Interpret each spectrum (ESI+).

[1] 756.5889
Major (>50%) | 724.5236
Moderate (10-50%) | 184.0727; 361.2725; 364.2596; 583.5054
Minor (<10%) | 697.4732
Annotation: Best ion formula, uncertain: C43H83NO7P+. This scan alone may not settle the call. (p = 0.71). Elutes at 6.7 min.
Peak formulas, by exact mass: 364.2596 = C18H39NO4P+; 361.2725 = C23H37O3+; 184.0727 = C5H15NO4P+

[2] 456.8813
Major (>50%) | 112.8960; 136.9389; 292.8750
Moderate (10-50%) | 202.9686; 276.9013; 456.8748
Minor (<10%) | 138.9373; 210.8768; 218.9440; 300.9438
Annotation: Reads as inorganic or metal-containing ion. (p = 0.80). Elutes at 0.4 min.

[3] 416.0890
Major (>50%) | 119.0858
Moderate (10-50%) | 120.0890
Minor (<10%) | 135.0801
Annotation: Formula candidates: C19H18N3O6S+ (88% of fragment height). Top candidate: [M+H]+ of C19H17N3O6S. If C19H18N3O6S+: fragment formulas: 135.0801 C9H11O+, 119.0858 C9H11+. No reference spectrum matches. Elutes at 0.6 min.

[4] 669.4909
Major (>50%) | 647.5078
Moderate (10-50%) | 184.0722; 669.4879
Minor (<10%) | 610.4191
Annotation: Ion formula C35H71N2NaO6P+; adduct and structure open. Some main peaks are unassigned, so the spectrum may be mixed. Elutes at 4.5 min.

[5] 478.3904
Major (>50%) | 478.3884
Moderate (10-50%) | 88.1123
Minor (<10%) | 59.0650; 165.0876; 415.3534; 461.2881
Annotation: Best ion formula, uncertain: C29H52NO4+. This scan alone may not settle the call. (p = 0.60). Elutes at 2.9 min.

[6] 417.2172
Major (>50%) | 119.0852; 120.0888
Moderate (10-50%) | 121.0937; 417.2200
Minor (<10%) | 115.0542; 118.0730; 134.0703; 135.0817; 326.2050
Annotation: Small ions: 119.0852 C9H11+, 115.0542 C9H7+. No confident formula. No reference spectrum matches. Elutes at 0.6 min.

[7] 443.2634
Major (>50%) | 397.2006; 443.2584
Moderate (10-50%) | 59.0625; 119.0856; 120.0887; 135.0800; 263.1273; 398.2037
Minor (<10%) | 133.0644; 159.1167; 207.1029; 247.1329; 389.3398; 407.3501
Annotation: Small ions: 159.1167 C12H15+, 119.0856 C9H11+. No confident formula. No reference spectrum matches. Elutes at 0.9 min.

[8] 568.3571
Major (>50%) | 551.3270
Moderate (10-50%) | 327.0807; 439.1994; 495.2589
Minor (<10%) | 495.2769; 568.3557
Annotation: Formula candidates: C34H50NO6+ (79% of fragment height). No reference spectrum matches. Elutes at 5.7 min.

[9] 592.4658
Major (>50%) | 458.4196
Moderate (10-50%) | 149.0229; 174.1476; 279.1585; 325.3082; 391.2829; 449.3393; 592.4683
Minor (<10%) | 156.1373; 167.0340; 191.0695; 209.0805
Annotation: Formula candidates: C32H67NO6P+ (96% of fragment height). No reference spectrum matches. Elutes at 5.2 min.

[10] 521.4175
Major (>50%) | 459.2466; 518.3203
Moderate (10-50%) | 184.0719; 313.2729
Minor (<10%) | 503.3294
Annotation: Best ion formula, uncertain: C32H57O5+. This ion alone may not settle the call. Some main peaks are unassigned, so the spectrum may be mixed. Elutes at 1.6 min.

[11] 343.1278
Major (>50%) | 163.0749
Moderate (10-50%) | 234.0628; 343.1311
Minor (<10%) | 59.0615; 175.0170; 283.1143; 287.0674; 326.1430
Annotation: Best ion formula, uncertain: C13H24N2NaO5S+. The call may need more than this one scan. (p = 0.54). Elutes at 1.0 min.
Peak formulas, by exact mass: 343.1311 = C13H24N2NaO5S+ (precursor); 287.0674 = C9H16N2NaO5S+ (loss of C4H8); 163.0749 = C10H11O2+

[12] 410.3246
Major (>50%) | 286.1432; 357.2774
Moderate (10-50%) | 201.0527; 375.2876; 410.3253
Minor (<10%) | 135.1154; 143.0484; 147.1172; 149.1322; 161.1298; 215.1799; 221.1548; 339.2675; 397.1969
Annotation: [M+NH4]+ of C24H40O4; probably ChenoDeoxyCholic acid, CC(CCC(=O)O)C1CCC2C3C(O)CC4CC(O)CCC4(C)C3CCC12C or a near isomer. This scan alone may not settle the call. (p = 0.85). Elutes at 0.6 min.
Possible structures for C24H40O4 [M+NH4]+ (probability): Deoxycholic acid, CC(CCC(=O)O)C1CCC2C3CCC4CC(O)CCC4(C)C3CC(O)C12C, p=0.27; ChenoDeoxyCholic acid, CC(CCC(=O)O)C1CCC2C3C(O)CC4CC(O)CCC4(C)C3CCC12C, p=0.09; Hyodeoxycholic acid, CC(CCC(=O)O)C1CCC2C3CC(O)C4CC(O)CCC4(C)C3CCC12C, p=0.08; 11beta,12beta-Dihydroxy-5beta-cholan-24-oic Acid, CC(CCC(=O)O)C1CCC2C3CCC4CCCCC4(C)C3C(O)C(O)C12C, p=0.04; CC(CCC(=O)O)C1CCC2C3CCC4CC(O)CCC4(C)C3C(O)CC12C, p=0.04; something else, p=0.48
Peak formulas, by exact mass: 410.3253 = C24H44NO4+ (precursor); 375.2876 = C24H39O3+ (loss of H2O + NH3); 357.2774 = C24H37O2+ (loss of 2 H2O + NH3); 339.2675 = C24H35O+ (loss of H9NO3); 215.1799 = C16H23+; 149.1322 = C11H17+; 147.1172 = C11H15+; 143.0484 = C10H7O+

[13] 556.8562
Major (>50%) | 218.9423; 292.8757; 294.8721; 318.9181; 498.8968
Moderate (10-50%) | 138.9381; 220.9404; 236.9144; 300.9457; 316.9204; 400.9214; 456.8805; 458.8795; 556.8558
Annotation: Reads as inorganic or metal-containing ion. (p = 0.80). Elutes at 0.4 min.

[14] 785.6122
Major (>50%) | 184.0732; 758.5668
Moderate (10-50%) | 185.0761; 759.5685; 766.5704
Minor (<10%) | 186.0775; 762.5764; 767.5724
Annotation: Best ion formula, uncertain: C44H86N2O7P+. Elutes at 6.4 min.

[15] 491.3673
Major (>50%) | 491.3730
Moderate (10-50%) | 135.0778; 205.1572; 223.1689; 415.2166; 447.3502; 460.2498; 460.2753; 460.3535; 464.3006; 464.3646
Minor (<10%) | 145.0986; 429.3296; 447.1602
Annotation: Best ion formula, uncertain: C28H52NaO5+. This ion alone may not settle the call. Elutes at 1.6 min.

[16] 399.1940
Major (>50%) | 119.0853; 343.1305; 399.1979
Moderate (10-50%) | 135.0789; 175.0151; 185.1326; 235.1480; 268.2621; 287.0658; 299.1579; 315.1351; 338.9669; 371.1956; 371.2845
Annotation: Small ions: 119.0853 C9H11+. No confident formula. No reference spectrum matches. Elutes at 1.1 min.

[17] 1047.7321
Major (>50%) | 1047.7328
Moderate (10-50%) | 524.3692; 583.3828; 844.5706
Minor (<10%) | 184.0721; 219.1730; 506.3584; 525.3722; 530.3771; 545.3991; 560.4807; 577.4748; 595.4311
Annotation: Tentatively the lipid LPC 18:0 or its isomer PC O-18:0 (C26H54NO7P, [2M+H]+). This ion alone may not settle the call. (p = 0.53). Elutes at 2.5 min.
Peak formulas, by exact mass: 1047.7328 = C52H109N2O14P2+ (precursor); 595.4311 = C31H64O8P+; 506.3584 = C26H53NO6P+; 219.1730 = C15H23O+; 184.0721 = C5H15NO4P+

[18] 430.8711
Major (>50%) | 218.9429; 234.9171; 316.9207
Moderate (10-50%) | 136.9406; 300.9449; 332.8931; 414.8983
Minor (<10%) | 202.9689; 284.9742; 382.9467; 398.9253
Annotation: Reads as inorganic or metal-containing ion. (p = 0.80). Elutes at 0.5 min.

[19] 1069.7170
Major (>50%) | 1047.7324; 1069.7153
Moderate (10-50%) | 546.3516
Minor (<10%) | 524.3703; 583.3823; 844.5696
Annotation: Best ion formula, uncertain: C52H108N2NaO14P2+. Elutes at 2.5 min.

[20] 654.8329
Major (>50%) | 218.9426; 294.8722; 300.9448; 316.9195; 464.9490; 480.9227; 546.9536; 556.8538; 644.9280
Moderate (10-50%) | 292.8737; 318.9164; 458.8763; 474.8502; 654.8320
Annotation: Reads as inorganic or metal-containing ion. (p = 0.80). Elutes at 0.4 min.

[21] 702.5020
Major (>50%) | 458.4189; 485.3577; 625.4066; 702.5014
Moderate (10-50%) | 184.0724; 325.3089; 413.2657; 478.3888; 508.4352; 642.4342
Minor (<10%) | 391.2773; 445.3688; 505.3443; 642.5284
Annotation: Ion C38H73NO8P+, likely [M+H]+ of C38H72NO8P; structure open. (p = 0.74). Elutes at 5.1 min.
Peak formulas, by exact mass: 702.5014 = C38H73NO8P+ (precursor); 508.4352 = C31H58NO4+; 485.3577 = C24H54O7P+; 478.3888 = C29H52NO4+; 458.4189 = C27H56NO4+; 445.3688 = C29H49O3+; 413.2657 = C19H42O7P+; 325.3089 = C21H41O2+; 184.0724 = C5H15NO4P+

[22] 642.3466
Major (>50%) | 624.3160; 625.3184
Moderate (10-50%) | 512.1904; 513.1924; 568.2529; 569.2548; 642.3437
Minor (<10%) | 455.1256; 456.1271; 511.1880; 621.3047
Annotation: Formula candidates: C32H52NO12+ (65% of fragment height). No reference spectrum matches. Elutes at 4.8 min.

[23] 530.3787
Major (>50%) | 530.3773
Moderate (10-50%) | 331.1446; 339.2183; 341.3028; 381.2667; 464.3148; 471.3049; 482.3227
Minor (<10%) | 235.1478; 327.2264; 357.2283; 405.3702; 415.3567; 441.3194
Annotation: Neutral losses: C3H9N to 471.3049. No confident formula. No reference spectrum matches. Elutes at 2.5 min.

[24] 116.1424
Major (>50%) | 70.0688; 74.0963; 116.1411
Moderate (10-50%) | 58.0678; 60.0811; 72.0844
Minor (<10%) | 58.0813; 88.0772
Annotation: Neutral losses: C3H6 to 74.0963, C4H8 to 60.0811. Small ions: 74.0963 C4H12N+, 60.0811 C3H10N+. No confident formula. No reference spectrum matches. Elutes at 2.4 min.

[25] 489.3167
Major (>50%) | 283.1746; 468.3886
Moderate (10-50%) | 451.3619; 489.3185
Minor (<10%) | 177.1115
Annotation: Ion formula C24H50KO7+; adduct and structure open. This ion alone may not settle the call. Some main peaks are unassigned, so the spectrum may be mixed. Elutes at 1.7 min.

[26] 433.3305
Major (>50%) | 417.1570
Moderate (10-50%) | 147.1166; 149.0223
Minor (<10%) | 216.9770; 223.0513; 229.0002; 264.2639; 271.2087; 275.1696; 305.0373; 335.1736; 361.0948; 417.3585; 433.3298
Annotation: Best ion formula, uncertain: C27H45O4+. The call may need more than this one scan. Some main peaks are unassigned, so the spectrum may be mixed. Elutes at 5.2 min.

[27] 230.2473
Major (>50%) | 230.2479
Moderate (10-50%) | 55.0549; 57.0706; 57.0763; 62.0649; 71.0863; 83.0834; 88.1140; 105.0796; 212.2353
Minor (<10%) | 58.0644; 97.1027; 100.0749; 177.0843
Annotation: Ion C14H32NO+, likely [M+H]+ of C14H31NO; structure open. Elutes at 1.1 min.

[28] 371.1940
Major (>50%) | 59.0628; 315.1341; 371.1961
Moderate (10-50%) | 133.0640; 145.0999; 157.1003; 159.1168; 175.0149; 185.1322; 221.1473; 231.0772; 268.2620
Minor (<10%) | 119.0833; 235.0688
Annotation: Neutral losses: C4H8 to 315.1341. Small ions: 159.1168 C12H15+, 157.1003 C12H13+. No confident formula. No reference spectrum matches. Elutes at 1.0 min.

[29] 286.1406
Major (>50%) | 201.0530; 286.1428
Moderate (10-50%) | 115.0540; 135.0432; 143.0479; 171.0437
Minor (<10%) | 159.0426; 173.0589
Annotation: Ion formula C17H20NO3+; adduct and structure open. (p = 1.00). Elutes at 0.6 min.
Peak formulas, by exact mass: 286.1428 = C17H20NO3+ (precursor); 173.0589 = C11H9O2+; 171.0437 = C11H7O2+; 143.0479 = C10H7O+; 135.0432 = C8H7O2+; 115.0540 = C9H7+

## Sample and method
Sample origin: Homo sapiens
Study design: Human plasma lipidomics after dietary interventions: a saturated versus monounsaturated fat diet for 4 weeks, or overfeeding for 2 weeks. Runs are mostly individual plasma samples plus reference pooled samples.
Material: plasma
Dataset: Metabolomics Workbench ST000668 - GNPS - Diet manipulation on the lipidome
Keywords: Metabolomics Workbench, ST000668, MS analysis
